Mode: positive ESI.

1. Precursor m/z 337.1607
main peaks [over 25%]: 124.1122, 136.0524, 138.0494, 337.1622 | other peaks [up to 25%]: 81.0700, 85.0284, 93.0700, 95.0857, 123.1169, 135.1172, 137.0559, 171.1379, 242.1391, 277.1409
Best ion formula, uncertain: C16H26NaO6+. A better scan would help confirm this. Estimated probability 0.62. Elutes at 316 s.
Assigned peaks: 81.0700 C6H9+; 85.0284 C4H5O2+; 93.0700 C7H9+; 95.0857 C7H11+; 123.1169 C9H15+; 135.1172 C10H15+; 136.0524 C8H8O2+•; 171.1379 C10H19O2+ loss of C6H7NaO4; 277.1409 C14H22NaO4+ loss of C2H4O2; 337.1622 C16H26NaO6+ precursor
Structure candidates for C16H26O6 [M+Na]+, most likely first: CC(=O)OCC(C)C1CC(OC(C)=O)C(C)C1COC(C)=O: 0.13; CC(=O)OCC1(C)CCCC(OC(C)=O)C1(C)COC(C)=O: 0.06; CC(=O)OC1CC(C)(C(C)C)CC(OC(C)=O)C1OC(C)=O: 0.04; CC(=O)OCC(OC(C)=O)C(C)(C)C(C=C(C)C)OC(C)=O: 0.04; other: 0.73

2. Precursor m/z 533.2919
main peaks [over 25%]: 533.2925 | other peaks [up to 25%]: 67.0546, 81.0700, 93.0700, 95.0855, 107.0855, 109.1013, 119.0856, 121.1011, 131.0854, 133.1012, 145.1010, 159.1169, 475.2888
C24H46NaO11+; most likely C24H46O11 as [M+Na]+. No structure assigned. A better scan would help confirm this. Estimated probability 0.73. Elutes at 317 s.
Assigned peaks: 67.0546 C5H7+; 81.0700 C6H9+; 93.0700 C7H9+; 95.0855 C7H11+; 107.0855 C8H11+; 109.1013 C8H13+; 119.0856 C9H11+; 131.0854 C10H11+; 145.1010 C11H13+; 159.1169 C12H15+; 533.2925 C24H46NaO11+ precursor
Structure candidates for C24H46O11 [M+Na]+, most likely first: CCCCCCCC(=O)OCCOCCOCCOCCOCCOCCOCCOCC(=O)O: 0.36; CCCCC(CC)C(=O)OCCOCCOCCOCCOCCOCCOCCOCC(=O)O: 0.09; other: 0.55

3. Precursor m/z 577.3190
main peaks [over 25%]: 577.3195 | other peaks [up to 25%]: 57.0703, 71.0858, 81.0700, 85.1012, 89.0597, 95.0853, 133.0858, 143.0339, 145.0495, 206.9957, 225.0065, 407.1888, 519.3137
Best ion formula, uncertain: C26H50NaO12+. Estimated probability 0.70. Elutes at 317 s.
Assigned peaks: 57.0703 C4H9+; 71.0858 C5H11+; 81.0700 C6H9+; 85.1012 C6H13+; 89.0597 C4H9O2+; 95.0853 C7H11+; 143.0339 C6H7O4+; 145.0495 C6H9O4+; 407.1888 C16H32NaO10+ loss of C10H18O2; 519.3137 C24H48NaO10+ loss of C2H2O2; 577.3195 C26H50NaO12+ precursor
Structure candidates for C26H50O12 [M+Na]+, most likely first: CCCCCCCC(=O)OCCOCCOCCOCCOCCOCCOCCOCCOCC(=O)O: 0.33; CCCCC(CC)C(=O)OCCOCCOCCOCCOCCOCCOCCOCCOCC(=O)O: 0.19; other: 0.48

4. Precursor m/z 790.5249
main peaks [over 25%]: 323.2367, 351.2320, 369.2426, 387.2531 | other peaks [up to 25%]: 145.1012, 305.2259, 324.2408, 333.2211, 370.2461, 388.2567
Best ion formula, uncertain: C48H72NO8+. This ion alone may not settle the call. Estimated probability 0.71. Elutes at 318 s.
Assigned peaks: 145.1012 C11H13+; 305.2259 C23H29+; 323.2367 C23H31O+; 333.2211 C24H29O+; 351.2320 C24H31O2+; 369.2426 C24H33O3+; 387.2531 C24H35O4+

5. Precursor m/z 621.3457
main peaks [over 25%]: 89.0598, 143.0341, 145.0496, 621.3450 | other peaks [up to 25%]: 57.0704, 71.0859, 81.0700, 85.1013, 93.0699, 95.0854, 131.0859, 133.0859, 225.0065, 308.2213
C28H54NaO13+; most likely C28H54O13 as [M+Na]+. No structure assigned. This ion alone may not settle the call. Estimated probability 0.79. Elutes at 319 s.
Assigned peaks: 57.0704 C4H9+; 71.0859 C5H11+; 81.0700 C6H9+; 85.1013 C6H13+; 89.0598 C4H9O2+; 93.0699 C7H9+; 95.0854 C7H11+; 131.0859 C10H11+; 143.0341 C6H7O4+; 145.0496 C6H9O4+; 621.3450 C28H54NaO13+ precursor

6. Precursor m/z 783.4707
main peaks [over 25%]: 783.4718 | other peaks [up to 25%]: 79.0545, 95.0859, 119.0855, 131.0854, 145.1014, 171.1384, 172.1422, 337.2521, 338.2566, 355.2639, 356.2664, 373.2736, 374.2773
Best ion formula, uncertain: C36H72NaO16+. This ion alone may not settle the call. Estimated probability 0.86. Elutes at 319 s.
Assigned peaks: 79.0545 C6H7+; 95.0859 C7H11+; 119.0855 C9H11+; 131.0854 C10H11+; 145.1014 C11H13+; 171.1384 C10H19O2+; 337.2521 C24H33O+; 355.2639 C24H35O2+; 373.2736 C24H37O3+; 783.4718 C36H72NaO16+ precursor

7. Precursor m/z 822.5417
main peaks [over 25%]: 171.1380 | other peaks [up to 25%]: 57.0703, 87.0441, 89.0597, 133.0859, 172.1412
Likely CCCCCCCC(=O)OCCOCCOCCOCCOCCOCCOCCOCCOCCOCCOCCOCCOCCOCCOCCO (C38H76O17, [M+NH4]+). Class: Fatty Acyls. Estimated probability 0.73. Elutes at 320 s.
Assigned peaks: 89.0597 C4H9O2+ (*CCOCCO); 171.1380 C10H19O2+ (*CCOC(=O)CCCCCCC)
Structure candidates for C38H76O17 [M+NH4]+, most likely first: CCCCCCCC(=O)OCCOCCOCCOCCOCCOCCOCCOCCOCCOCCOCCOCCOCCOCCOCCO: 0.73; CCCCC(CC)C(=O)OCCOCCOCCOCCOCCOCCOCCOCCOCCOCCOCCOCCOCCOCCOCCO: 0.04; other: 0.23

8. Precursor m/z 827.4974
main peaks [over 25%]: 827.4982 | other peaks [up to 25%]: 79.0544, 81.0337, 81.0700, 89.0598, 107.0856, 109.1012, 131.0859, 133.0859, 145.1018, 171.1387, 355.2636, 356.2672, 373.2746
Tentatively CCCCCCCC(=O)OCCOCCOCCOCCOCCOCCOCCOCCOCCOCCOCCOCCOCCOCCOCCO (C38H76O17, [M+Na]+). Class: Fatty Acyls. This ion alone may not settle the call. Estimated probability 0.69. Elutes at 320 s.
Assigned peaks: 79.0544 C6H7+; 81.0337 C5H5O+; 81.0700 C6H9+; 89.0598 C4H9O2+; 107.0856 C8H11+; 109.1012 C8H13+; 131.0859 C10H11+; 145.1018 C11H13+; 171.1387 C10H19O2+; 355.2636 C24H35O2+; 373.2746 C24H37O3+; 827.4982 C38H76NaO17+ precursor

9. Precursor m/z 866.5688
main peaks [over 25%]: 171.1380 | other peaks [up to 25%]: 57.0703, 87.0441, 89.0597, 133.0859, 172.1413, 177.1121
Likely CCCCCCCC(=O)OCCOCCOCCOCCOCCOCCOCCOCCOCCOCCOCCOCCOCCOCCOCCOCCO (C40H80O18, [M+NH4]+). Class: Fatty Acyls. Estimated probability 0.73. Elutes at 320 s.
Assigned peaks: 57.0703 C4H9+ (*CCCC); 87.0441 C4H7O2+; 89.0597 C4H9O2+ (*CCOCCO); 171.1380 C10H19O2+ (*CCOC(=O)CCCCCCC)
Structure candidates for C40H80O18 [M+NH4]+, most likely first: CCCCCCCC(=O)OCCOCCOCCOCCOCCOCCOCCOCCOCCOCCOCCOCCOCCOCCOCCOCCO: 0.73; other: 0.27

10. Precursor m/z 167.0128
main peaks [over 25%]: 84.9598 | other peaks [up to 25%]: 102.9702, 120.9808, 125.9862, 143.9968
Reads as inorganic or metal-containing ion. Estimated probability 0.80. Elutes at 322 s.

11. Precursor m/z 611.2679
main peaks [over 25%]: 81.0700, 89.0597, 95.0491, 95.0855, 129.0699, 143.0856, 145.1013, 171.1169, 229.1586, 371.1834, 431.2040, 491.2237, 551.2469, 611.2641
Best ion formula, uncertain: C28H44NaO13+. Estimated probability 0.59. Elutes at 322 s.
Assigned peaks: 81.0700 C6H9+; 89.0597 C4H9O2+; 95.0491 C6H7O+; 95.0855 C7H11+; 129.0699 C10H9+; 143.0856 C11H11+; 145.1013 C11H13+; 171.1169 C13H15+; 229.1586 C16H21O+; 371.1834 C20H28NaO5+; 431.2040 C22H32NaO7+ loss of C6H12O6; 491.2237 C24H36NaO9+ loss of C4H8O4; 551.2469 C26H40NaO11+ loss of C2H4O2; 611.2641 C28H44NaO13+ precursor

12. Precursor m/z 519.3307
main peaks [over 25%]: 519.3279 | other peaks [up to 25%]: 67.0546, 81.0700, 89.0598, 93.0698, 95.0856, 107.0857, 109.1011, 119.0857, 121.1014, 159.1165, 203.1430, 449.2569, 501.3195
Precursor loses H2O to 501.3195. Fragments with one fitting formula: 159.1165 C12H15+, 119.0857 C9H11+, 109.1011 C8H13+, 107.0857 C8H11+, 95.0856 C7H11+, 93.0698 C7H9+, 89.0598 C4H9O2+, 81.0700 C6H9+, 67.0546 C5H7+. Possible markers: 89.0598 (polyethylene glycol unit). Formula: undetermined. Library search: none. Elutes at 322 s.

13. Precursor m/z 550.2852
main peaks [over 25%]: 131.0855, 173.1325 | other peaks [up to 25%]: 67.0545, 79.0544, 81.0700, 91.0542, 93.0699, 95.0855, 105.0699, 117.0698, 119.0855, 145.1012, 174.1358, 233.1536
C25H44NO12+; most likely C25H40O12 as [M+NH4]+. No structure assigned. Estimated probability 0.79. Elutes at 322 s.
Assigned peaks: 67.0545 C5H7+; 79.0544 C6H7+; 81.0700 C6H9+; 91.0542 C7H7+; 93.0699 C7H9+; 95.0855 C7H11+; 105.0699 C8H9+; 117.0698 C9H9+; 119.0855 C9H11+; 131.0855 C10H11+; 145.1012 C11H13+; 173.1325 C13H17+; 233.1536 C15H21O2+

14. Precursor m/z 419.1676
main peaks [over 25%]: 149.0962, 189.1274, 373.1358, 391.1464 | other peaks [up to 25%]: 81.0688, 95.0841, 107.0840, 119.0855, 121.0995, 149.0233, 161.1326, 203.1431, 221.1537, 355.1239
Fragments with one fitting formula: 161.1326 C12H17+, 149.0962 C10H13O+, 119.0855 C9H11+. Formula: undetermined. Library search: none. Elutes at 323 s.

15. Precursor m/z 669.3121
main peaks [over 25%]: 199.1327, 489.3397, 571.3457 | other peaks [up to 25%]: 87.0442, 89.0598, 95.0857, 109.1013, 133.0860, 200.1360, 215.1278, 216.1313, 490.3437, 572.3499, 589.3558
C28H54NaO14S+; most likely C28H54O14S as [M+Na]+. No structure assigned. This ion alone may not settle the call. Estimated probability 0.85. Elutes at 324 s.
Assigned peaks: 89.0598 C4H9O2+; 95.0857 C7H11+; 109.1013 C8H13+; 199.1327 C11H19O3+; 215.1278 C11H19O4+; 489.3397 C24H50NaO8+ loss of C4H4O6S; 571.3457 C28H52NaO10+ loss of H2O4S; 589.3558 C28H54NaO11+ loss of SO3

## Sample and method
Source: Homo sapiens
MS platform: Q Exactive
Study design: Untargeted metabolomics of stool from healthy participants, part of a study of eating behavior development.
Method: C18 RP-UHPLC, Q Exactive, positive mode
Clinical group: healthy
Material: stool
Extract: ethanol-water (9:1)
Study: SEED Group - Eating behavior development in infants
Keywords: Metabolomics
